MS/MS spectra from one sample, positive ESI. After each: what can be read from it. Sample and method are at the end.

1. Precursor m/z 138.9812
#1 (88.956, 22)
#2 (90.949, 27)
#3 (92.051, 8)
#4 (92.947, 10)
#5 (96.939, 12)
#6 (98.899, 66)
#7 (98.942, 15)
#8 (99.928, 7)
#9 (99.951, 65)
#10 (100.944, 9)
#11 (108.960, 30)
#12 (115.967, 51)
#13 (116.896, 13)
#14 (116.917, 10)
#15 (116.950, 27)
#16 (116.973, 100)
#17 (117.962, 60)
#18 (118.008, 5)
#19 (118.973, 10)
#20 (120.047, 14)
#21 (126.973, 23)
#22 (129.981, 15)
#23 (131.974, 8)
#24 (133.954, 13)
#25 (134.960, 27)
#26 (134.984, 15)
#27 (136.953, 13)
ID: Reads as inorganic or metal-containing ion. This scan alone may not settle the call. Confidence 0.78. RT = 6.4 min

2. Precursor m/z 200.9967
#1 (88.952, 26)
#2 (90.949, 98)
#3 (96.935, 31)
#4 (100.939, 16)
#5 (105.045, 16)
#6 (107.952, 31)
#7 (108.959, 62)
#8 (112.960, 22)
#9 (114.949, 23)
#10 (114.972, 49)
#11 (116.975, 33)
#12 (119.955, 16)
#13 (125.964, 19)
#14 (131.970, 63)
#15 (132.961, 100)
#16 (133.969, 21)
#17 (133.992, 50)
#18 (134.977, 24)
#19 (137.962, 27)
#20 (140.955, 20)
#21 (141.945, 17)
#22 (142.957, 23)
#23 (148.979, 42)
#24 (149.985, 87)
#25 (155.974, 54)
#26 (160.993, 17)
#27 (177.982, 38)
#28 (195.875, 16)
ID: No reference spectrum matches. Formula: undetermined. Precursor loses CH3NO to 155.974, C2H5NO2 to 125.964. RT = 6.4 min

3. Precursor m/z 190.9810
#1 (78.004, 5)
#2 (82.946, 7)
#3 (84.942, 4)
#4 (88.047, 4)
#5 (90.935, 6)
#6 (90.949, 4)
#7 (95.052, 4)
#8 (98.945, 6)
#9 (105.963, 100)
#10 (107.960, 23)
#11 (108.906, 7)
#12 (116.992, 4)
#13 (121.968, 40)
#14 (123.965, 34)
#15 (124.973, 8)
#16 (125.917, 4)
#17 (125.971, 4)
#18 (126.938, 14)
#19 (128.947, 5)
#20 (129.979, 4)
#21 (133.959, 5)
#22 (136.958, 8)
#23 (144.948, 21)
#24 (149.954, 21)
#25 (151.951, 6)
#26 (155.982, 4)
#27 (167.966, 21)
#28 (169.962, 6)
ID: Reads as inorganic or metal-containing ion. This scan alone may not settle the call. Confidence 0.78. RT = 6.4 min

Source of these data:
MS platform: maXis
Sample: run type: blank
Study: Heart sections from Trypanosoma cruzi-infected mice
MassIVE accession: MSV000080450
